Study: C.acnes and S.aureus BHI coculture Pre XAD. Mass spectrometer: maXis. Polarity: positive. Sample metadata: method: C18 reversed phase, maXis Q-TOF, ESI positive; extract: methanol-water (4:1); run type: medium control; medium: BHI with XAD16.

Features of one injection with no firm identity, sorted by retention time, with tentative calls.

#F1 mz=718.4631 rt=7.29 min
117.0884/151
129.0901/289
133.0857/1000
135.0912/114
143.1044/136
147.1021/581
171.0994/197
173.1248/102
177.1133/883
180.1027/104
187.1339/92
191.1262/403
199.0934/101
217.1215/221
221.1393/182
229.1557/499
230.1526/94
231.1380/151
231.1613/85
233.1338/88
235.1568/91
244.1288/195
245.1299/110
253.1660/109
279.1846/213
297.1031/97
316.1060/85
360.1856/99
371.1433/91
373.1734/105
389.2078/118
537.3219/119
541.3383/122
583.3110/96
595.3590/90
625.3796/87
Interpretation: Fragments with one fitting formula: 147.1021 C7H15O3+, 135.0912 C8H11N2+.

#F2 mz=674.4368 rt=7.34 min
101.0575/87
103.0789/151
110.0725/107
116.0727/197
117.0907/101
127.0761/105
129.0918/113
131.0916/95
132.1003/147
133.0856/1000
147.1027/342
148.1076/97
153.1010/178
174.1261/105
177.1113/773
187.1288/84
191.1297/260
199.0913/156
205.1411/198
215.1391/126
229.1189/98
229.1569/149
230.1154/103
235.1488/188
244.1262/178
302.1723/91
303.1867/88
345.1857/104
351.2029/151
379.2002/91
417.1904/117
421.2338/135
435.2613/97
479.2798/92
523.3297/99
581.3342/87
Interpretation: Fragments with one fitting formula: 129.0918 C7H13O2+, 127.0761 C7H11O2+.

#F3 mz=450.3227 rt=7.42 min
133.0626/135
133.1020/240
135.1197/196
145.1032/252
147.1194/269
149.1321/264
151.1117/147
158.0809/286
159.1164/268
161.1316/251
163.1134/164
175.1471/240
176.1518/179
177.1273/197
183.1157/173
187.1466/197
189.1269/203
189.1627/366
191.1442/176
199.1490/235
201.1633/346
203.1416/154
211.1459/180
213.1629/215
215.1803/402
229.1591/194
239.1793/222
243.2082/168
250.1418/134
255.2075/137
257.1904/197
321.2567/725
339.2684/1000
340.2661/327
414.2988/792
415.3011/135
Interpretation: [M+H]+ of C26H43NO5; best candidate, uncertain: Glycoursodeoxycholic acid, CC(CCC(=O)NCC(=O)O)C1CCC2C3C(O)CC4CC(O)CCC4(C)C3CCC12C.
Chance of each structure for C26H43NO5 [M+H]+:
  0.62 Glycoursodeoxycholic acid, CC(CCC(=O)NCC(=O)O)C1CCC2C3C(O)CC4CC(O)CCC4(C)C3CCC12C
  0.03 glycodeoxycholic acid, CC(CCC(=O)NCC(=O)O)C1CCC2C3CCC4CC(O)CCC4(C)C3CC(O)C12C
  0.35 none of these
Peaks:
  m/z 414.2988 C26H40NO3+ (loss of 2 H2O)
  m/z 339.2684 C24H35O+
  m/z 321.2567 C24H33+
  m/z 257.1904 C18H25O+
  m/z 239.1793 C18H23+
  m/z 229.1591 C16H21O+
  m/z 215.1803 C16H23+
  m/z 213.1629 C16H21+
  m/z 201.1633 C15H21+
  m/z 199.1490 C15H19+
  m/z 189.1269 C13H17O+
  m/z 177.1273 C12H17O+
  m/z 161.1316 C12H17+
  m/z 159.1164 C12H15+
  m/z 158.0809 C7H12NO3+
  m/z 151.1117 C10H15O+
  m/z 149.1321 C11H17+
  m/z 133.1020 C10H13+

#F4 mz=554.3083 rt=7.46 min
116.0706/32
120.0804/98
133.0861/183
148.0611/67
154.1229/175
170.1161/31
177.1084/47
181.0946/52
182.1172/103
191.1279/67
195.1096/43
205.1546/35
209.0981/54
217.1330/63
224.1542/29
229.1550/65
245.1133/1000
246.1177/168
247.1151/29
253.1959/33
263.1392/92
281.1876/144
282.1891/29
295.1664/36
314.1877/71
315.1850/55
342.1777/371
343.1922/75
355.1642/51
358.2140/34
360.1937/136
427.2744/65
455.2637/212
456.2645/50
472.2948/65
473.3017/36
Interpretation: Fragments with one fitting formula: 154.1229 C9H16NO+, 133.0861 C6H13O3+, 120.0804 C8H10N+.

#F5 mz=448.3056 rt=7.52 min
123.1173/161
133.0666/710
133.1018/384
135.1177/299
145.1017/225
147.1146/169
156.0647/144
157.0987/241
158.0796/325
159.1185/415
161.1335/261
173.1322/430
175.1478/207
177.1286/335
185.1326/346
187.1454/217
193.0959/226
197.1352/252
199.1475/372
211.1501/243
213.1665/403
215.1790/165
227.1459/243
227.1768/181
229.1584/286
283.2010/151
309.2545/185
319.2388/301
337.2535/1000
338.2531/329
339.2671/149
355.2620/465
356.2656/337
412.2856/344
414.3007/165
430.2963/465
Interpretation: Ion formula C26H42NO5+; adduct and structure open.

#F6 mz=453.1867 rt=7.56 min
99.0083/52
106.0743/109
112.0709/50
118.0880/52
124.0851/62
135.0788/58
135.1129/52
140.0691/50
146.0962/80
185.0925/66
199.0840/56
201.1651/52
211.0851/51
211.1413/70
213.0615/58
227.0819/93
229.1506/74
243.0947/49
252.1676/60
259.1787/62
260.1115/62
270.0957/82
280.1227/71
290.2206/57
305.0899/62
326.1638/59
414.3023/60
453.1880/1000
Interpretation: Ion formula probably C24H30NaO7+. This ion alone may not settle the call.

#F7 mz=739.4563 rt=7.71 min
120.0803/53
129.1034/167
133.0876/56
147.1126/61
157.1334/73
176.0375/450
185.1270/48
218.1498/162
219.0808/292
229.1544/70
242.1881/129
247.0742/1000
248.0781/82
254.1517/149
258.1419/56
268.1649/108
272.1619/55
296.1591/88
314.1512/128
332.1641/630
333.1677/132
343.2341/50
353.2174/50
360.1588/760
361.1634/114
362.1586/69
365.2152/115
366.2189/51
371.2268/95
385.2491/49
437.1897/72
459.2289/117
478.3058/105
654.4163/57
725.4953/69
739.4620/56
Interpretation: Fragments with one fitting formula: 147.1126 C6H15N2O2+, 120.0803 C8H10N+.

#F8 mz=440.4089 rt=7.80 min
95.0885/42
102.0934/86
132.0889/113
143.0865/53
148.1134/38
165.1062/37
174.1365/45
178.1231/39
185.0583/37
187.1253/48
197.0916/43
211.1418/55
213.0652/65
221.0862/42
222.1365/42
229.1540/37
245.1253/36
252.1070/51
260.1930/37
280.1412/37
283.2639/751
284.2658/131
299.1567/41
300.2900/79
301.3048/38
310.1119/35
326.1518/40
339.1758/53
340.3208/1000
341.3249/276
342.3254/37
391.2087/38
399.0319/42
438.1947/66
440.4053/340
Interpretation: C27H54NO3+; most likely C27H53NO3 as [M+H]+. No structure assigned. A better scan would help confirm this.
Chance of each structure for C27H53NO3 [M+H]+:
  0.18 CCCCCCCCCCCCCCCC(=O)OCCN1C(C)(C)CC(O)CC1(C)C (in silico)
  0.82 none of these
Peaks:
  m/z 440.4053 C27H54NO3+ (precursor)
  m/z 340.3208 C21H42NO2+
  m/z 300.2900 C18H38NO2+
  m/z 283.2639 C18H35O2+

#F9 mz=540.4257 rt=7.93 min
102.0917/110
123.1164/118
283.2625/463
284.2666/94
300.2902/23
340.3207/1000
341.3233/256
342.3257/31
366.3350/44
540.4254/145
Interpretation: C31H58NO6+; most likely C31H57NO6 as [M+H]+. No structure assigned. Class: Fatty Acyls.
Chance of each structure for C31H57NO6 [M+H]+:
  0.23 CCCCCCCCCCCCCCCC(=O)OCCN1C(C)(C)CC(OC(=O)CCC(=O)O)CC1(C)C (in silico)
  0.77 none of these
Peaks:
  m/z 540.4254 C31H58NO6+ (precursor)
  m/z 366.3350 C23H44NO2+
  m/z 340.3207 C21H42NO2+
  m/z 283.2625 C18H35O2+
  m/z 123.1164 C9H15+
  m/z 102.0917 C5H12NO+

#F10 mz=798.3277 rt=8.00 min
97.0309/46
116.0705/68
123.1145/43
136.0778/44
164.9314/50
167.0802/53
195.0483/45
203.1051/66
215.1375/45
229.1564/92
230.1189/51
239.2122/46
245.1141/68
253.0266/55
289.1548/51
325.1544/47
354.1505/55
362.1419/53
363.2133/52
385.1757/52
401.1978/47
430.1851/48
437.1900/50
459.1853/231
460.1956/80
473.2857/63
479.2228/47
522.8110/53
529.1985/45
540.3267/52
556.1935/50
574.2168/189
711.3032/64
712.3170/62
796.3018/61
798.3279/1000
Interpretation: C35H49N7NaO13+; most likely C35H49N7O13 as [M+Na]+. No structure assigned. This ion alone may not settle the call.
Peaks:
  m/z 798.3279 C35H49N7NaO13+ (precursor)
  m/z 325.1544 C19H21N2O3+
  m/z 239.2122 C14H27N2O+
  m/z 229.1564 C14H22NaO+
  m/z 167.0802 C6H9N5O+•
  m/z 116.0705 C5H10NO2+

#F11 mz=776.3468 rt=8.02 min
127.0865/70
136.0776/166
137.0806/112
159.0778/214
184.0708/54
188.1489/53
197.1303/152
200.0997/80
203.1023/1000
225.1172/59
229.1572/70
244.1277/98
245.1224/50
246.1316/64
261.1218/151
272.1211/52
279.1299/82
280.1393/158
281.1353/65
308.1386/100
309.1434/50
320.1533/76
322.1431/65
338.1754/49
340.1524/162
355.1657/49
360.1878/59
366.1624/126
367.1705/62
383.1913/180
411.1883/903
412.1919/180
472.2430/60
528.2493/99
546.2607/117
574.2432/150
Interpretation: C35H50N7O13+; most likely C35H49N7O13 as [M+H]+. No structure assigned.
Chance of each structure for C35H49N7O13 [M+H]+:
  0.10 CC(C)CC(NC(=O)C1CCC(=O)N1)C(=O)NC(CC(=O)O)C(=O)NC(C)C(=O)NC(Cc1ccc(O)cc1)C(=O)N1CCCC1C(=O)NC(CO)C(=O)O (in silico)
  0.90 none of these
Peaks:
  m/z 528.2493 C19H38N5O12+
  m/z 472.2430 C25H34N3O6+
  m/z 411.1883 C18H27N4O7+
  m/z 366.1624 C12H24N5O8+
  m/z 340.1524 C16H18N7O2+
  m/z 338.1754 C21H24NO3+
  m/z 322.1431 C20H20NO3+
  m/z 308.1386 C18H18N3O2+
  m/z 279.1299 C9H19N4O6+
  m/z 246.1316 C7H16N7O3+
  m/z 203.1023 C8H15N2O4+
  m/z 184.0708 C7H10N3O3+
  m/z 137.0806 C5H13O4+
  m/z 127.0865 C6H11N2O+

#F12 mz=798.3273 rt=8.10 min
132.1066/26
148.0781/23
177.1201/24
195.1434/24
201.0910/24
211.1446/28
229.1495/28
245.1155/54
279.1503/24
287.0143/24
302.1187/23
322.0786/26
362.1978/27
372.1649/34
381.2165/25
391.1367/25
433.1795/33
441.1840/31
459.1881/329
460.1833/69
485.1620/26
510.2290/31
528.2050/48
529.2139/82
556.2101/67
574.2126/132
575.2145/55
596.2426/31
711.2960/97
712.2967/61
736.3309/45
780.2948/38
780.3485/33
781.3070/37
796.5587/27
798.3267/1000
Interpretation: C35H49N7NaO13+; most likely C35H49N7O13 as [M+Na]+. No structure assigned. This ion alone may not settle the call.
Peaks:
  m/z 798.3267 C35H49N7NaO13+ (precursor)
  m/z 736.3309 C34H47N7NaO10+ (loss of CH2O3)
  m/z 712.2967 C33H42N7O11+ (loss of C2H7NaO2)
  m/z 279.1503 C18H19N2O+
  m/z 201.0910 C13H13O2+

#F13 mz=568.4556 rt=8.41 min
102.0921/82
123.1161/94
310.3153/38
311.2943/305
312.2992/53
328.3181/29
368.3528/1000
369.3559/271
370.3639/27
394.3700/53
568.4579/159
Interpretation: C33H62NO6+; most likely C33H61NO6 as [M+H]+. No structure assigned.
Chance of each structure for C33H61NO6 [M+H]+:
  0.21 CCCCCCCCCCCCCCCCCC(=O)OCCN1C(C)(C)CC(OC(=O)CCC(=O)O)CC1(C)C (in silico)
  0.79 none of these
Peaks:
  m/z 568.4579 C33H62NO6+ (precursor)
  m/z 394.3700 C25H48NO2+
  m/z 368.3528 C23H46NO2+
  m/z 311.2943 C20H39O2+
  m/z 123.1161 C9H15+
  m/z 102.0921 C5H12NO+

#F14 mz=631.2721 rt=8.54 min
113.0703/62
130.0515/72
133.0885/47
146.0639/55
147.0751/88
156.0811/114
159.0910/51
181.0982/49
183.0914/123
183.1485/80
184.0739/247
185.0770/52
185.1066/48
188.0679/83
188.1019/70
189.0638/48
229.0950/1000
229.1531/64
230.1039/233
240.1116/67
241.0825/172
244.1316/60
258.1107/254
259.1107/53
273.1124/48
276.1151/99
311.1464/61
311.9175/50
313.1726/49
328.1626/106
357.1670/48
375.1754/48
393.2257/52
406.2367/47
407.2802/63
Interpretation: Fragments with one fitting formula: 159.0910 C10H11N2+, 156.0811 C11H10N+, 113.0703 C5H9N2O+.

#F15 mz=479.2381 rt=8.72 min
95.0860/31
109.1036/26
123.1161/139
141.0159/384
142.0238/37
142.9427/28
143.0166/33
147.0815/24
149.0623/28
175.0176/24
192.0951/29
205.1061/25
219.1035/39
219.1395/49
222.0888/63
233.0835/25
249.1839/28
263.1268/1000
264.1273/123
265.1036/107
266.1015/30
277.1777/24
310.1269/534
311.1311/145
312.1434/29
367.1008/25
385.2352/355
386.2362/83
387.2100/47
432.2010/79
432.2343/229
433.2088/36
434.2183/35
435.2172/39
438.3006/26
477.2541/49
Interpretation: C22H36N2NaO8+; most likely C22H36N2O8 as [M+Na]+. No structure assigned.
Peaks:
  m/z 432.2010 C21H31NNaO7+ (loss of CH5NO)
  m/z 387.2100 C16H32N2NaO7+ (loss of C6H4O)
  m/z 385.2352 C19H33N2O6+ (loss of C3H3NaO2)
  m/z 141.0159 C4H6NaO4+
  m/z 123.1161 C9H15+

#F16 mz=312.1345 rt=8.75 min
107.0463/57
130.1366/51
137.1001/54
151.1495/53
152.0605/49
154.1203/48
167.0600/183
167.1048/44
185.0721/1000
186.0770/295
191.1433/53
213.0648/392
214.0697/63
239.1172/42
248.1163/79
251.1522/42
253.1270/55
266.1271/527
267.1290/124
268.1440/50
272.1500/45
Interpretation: Ion formula C17H18N3O3+; adduct and structure open. A better scan would help confirm this.
